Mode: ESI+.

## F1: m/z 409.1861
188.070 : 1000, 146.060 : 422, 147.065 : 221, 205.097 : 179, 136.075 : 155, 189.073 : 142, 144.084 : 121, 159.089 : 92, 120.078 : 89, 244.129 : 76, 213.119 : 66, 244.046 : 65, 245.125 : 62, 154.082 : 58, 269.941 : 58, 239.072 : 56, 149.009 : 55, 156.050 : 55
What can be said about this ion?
C22H25N4O4+; most likely C22H24N4O4 as [M+H]+. No structure assigned. Estimated probability 0.81. RT = 2.4 min.
Assigned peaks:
- 136.075 C8H10NO+
- 146.060 C9H8NO+
- 147.065 C6H11O4+
- 154.082 C3H12N3O4+
- 188.070 C11H10NO2+
- 205.097 C11H13N2O2+
- 244.129 C10H18N3O4+
- 245.125 C9H17N4O4+

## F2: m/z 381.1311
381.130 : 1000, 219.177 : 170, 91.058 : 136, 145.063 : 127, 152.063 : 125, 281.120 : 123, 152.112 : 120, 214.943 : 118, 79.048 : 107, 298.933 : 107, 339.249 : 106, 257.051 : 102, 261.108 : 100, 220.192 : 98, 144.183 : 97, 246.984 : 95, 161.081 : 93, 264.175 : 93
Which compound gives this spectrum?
Best ion formula, uncertain: C20H22NaO6+. RT = 6.5 min

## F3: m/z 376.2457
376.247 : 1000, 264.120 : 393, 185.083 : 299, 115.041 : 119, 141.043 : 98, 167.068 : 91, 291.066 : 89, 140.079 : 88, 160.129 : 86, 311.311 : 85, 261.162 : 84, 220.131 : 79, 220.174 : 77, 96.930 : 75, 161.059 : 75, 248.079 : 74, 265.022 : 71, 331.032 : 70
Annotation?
Formula candidates: C22H34NO4+ 0.08. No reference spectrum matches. RT = 7.0 min

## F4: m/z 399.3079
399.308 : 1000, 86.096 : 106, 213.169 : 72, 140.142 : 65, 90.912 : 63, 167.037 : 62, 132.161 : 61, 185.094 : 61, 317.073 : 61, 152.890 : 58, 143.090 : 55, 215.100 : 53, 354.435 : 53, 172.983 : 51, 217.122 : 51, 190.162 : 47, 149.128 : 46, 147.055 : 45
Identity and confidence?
Fragments with one fitting formula: 140.142 C9H18N+, 86.096 C5H12N+. Commonly read as 86.096 (leucine or isoleucine immonium), though other structures fit. Formula: undetermined. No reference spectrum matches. RT = 7.9 min

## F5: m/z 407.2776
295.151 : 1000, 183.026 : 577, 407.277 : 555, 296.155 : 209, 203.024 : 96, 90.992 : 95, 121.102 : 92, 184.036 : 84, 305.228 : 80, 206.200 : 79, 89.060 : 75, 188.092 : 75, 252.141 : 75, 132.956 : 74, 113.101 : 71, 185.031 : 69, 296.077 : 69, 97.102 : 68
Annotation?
Best ion formula, uncertain: C24H39O5+. Estimated probability 0.57. RT = 9.2 min.
Chance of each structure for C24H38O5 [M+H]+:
- 0.38 bis(2-ethylhexyl) 4-hydroxybenzene-1,2-dicarboxylate, CCCCC(CC)COC(=O)c1ccc(O)cc1C(=O)OCC(CC)CCCC
- 0.62 something else
Assigned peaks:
- 97.102 C7H13+
- 121.102 C9H13+
- 295.151 C16H23O5+
- 305.228 C23H29+
- 407.277 precursor

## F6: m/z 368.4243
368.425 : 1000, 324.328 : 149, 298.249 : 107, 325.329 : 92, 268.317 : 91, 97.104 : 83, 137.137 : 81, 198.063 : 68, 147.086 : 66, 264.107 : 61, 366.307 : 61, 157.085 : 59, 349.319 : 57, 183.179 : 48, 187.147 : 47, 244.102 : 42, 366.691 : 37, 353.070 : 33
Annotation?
Best ion formula, uncertain: C25H54N+. A better scan would help confirm this. RT = 9.3 min

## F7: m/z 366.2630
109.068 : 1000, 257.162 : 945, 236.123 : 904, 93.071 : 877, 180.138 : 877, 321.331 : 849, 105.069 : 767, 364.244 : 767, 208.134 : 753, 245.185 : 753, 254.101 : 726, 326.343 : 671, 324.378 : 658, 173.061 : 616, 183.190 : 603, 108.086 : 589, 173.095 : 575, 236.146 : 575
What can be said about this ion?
Best ion formula, uncertain: C21H36NO4+. Much of the strong signal is not assigned to this ion. RT = 9.7 min

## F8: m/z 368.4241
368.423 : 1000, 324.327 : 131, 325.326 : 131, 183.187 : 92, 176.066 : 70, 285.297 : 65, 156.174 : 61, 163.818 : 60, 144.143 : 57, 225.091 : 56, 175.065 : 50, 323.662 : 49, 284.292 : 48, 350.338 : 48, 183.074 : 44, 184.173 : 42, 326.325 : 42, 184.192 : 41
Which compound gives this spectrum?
Best ion formula, uncertain: C25H54N+. A better scan would help confirm this. RT = 10.4 min

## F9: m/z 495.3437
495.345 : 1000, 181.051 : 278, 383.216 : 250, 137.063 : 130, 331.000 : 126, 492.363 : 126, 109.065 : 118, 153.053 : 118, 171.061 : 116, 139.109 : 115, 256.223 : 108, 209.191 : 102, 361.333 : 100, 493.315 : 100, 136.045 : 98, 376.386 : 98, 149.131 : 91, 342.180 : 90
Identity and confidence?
Best ion formula, uncertain: C30H48NaO4+. RT = 10.5 min

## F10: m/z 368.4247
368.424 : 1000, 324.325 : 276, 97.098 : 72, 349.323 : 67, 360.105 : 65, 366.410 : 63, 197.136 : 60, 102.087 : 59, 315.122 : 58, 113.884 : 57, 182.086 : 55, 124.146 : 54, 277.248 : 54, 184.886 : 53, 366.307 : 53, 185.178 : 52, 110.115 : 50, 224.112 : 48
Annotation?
Best ion formula, uncertain: C25H54N+. RT = 10.5 min

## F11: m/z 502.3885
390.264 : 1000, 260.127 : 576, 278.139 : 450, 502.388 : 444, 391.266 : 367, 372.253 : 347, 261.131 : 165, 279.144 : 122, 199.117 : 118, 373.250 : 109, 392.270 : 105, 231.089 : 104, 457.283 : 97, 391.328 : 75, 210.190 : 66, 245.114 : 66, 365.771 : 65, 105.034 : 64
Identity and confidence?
Best ion formula, uncertain: C31H52NO4+. Estimated probability 0.57. RT = 10.5 min.
Assigned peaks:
- 105.034 C7H5O+
- 245.114 C15H17O3+
- 260.127 C15H18NO3+
- 278.139 C15H20NO4+
- 372.253 C23H34NO3+
- 390.264 C23H36NO4+
- 502.388 precursor

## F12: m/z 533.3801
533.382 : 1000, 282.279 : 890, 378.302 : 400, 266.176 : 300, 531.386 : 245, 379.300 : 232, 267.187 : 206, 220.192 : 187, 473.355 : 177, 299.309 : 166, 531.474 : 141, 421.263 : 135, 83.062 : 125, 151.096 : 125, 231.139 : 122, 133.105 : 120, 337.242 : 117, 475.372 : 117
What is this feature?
Mass differences fit C2H4O2 to 473.355. Formula: undetermined. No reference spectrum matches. RT = 10.6 min

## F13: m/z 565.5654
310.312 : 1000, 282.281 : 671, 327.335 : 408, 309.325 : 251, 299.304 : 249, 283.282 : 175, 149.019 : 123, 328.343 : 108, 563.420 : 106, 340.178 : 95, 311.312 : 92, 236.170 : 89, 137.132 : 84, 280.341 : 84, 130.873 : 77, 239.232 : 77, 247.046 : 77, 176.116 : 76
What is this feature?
C36H73N2O2+; most likely C36H72N2O2 as [M+H]+. No structure assigned. Likely class: Fatty Acyls. Estimated probability 0.73. RT = 10.7 min.
Chance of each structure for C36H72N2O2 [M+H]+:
- 0.18 N-[2-(hexadecanoylamino)ethyl]octadecanamide, CCCCCCCCCCCCCCCCCC(=O)NCCNC(=O)CCCCCCCCCCCCCCC
- 0.17 N-[4-(hexadecanoylamino)butyl]hexadecanamide, CCCCCCCCCCCCCCCC(=O)NCCCCNC(=O)CCCCCCCCCCCCCCC
- 0.65 something else
Assigned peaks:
- 137.132 C10H17+
- 282.281 C18H36NO+
- 299.304 C18H39N2O+
- 309.325 C20H41N2+
- 310.312 C20H40NO+
- 327.335 C20H43N2O+

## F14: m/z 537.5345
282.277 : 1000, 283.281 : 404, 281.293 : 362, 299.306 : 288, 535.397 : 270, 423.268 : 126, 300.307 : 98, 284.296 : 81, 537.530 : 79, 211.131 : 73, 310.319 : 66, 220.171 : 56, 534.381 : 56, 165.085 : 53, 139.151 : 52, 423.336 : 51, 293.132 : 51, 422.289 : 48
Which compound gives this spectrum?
C34H69N2O2+; most likely C34H68N2O2 as [M+H]+. No structure assigned. Estimated probability 0.80. RT = 10.7 min.
Chance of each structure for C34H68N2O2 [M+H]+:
- 0.29 N-[2-(hexadecanoylamino)ethyl]hexadecanamide, CCCCCCCCCCCCCCCC(=O)NCCNC(=O)CCCCCCCCCCCCCCC
- 0.05 2-hexyl-N-[2-(2-hexyldecanoylamino)ethyl]decanamide, CCCCCCCCC(CCCCCC)C(=O)NCCNC(=O)C(CCCCCC)CCCCCCCC
- 0.66 something else
Assigned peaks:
- 281.293 C18H37N2+
- 282.277 C18H36NO+
- 284.296 C18H38NO+
- 299.306 C18H39N2O+
- 537.530 precursor

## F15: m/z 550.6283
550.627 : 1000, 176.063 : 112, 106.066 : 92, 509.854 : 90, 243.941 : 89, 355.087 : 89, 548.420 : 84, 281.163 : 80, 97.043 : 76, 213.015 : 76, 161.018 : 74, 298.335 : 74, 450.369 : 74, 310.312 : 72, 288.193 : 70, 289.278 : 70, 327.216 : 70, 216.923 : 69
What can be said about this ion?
Best ion formula, uncertain: C38H80N+. RT = 11.6 min

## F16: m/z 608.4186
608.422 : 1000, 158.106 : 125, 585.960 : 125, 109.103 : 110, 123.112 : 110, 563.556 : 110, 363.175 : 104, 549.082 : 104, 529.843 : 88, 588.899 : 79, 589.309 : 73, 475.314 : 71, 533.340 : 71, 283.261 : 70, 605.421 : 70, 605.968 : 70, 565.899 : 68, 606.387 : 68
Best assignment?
Best ion formula, uncertain: C36H60NNaO3P+. Another ion of the same compound would help confirm this. RT = 11.9 min

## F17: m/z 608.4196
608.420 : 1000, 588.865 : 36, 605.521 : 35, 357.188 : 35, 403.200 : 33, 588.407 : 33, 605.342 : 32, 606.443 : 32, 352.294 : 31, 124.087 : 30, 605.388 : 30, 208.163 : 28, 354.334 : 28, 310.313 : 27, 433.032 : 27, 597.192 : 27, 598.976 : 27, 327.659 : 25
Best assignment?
Best ion formula, uncertain: C36H60NNaO3P+. Another ion of the same compound would help confirm this. RT = 11.9 min

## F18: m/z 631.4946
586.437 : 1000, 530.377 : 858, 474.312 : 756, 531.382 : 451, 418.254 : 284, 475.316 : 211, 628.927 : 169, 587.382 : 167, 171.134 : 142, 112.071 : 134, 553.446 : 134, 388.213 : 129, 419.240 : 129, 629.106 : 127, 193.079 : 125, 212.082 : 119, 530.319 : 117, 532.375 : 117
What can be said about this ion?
Mass differences fit C2H7N to 586.437, C6H6 to 553.446. Formula: undetermined. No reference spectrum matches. RT = 11.9 min

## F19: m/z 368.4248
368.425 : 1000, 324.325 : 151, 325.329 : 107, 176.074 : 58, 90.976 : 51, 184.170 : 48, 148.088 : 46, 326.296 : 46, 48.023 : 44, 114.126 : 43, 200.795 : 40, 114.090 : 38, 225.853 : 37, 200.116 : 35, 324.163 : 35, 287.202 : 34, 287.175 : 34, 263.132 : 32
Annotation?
Best ion formula, uncertain: C25H54N+. A better scan would help confirm this. RT = 12.0 min

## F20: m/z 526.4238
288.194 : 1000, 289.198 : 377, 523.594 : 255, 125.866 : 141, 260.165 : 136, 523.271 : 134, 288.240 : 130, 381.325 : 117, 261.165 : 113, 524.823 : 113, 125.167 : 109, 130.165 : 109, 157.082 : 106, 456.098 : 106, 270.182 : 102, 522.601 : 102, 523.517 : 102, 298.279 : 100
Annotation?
Best ion formula, uncertain: C34H56NO3+. A better scan would help confirm this. RT = 12.9 min

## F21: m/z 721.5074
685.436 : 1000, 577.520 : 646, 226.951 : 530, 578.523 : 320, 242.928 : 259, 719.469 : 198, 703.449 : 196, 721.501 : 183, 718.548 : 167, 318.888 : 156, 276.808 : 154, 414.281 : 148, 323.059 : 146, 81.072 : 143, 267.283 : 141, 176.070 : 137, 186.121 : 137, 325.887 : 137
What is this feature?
Best ion formula, uncertain: C44H70N2O4P+. Another ion of the same compound would help confirm this. Much of the strong signal is not assigned to this ion. RT = 13.2 min

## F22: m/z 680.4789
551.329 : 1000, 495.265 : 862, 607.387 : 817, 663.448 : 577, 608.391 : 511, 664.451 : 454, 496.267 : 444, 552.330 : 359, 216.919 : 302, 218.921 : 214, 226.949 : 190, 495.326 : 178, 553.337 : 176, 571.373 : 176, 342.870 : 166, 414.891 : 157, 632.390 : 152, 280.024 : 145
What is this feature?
Best ion formula, uncertain: C42H67NO4P+. RT = 13.3 min

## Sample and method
Species: Pseudomonas aeruginosa
MS platform: maXis
Preparation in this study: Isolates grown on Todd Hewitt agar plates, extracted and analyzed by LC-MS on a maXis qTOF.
Medium: Todd Hewitt agar
Material: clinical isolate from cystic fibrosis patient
Data set: CF Strains Todd Hewitt Agar
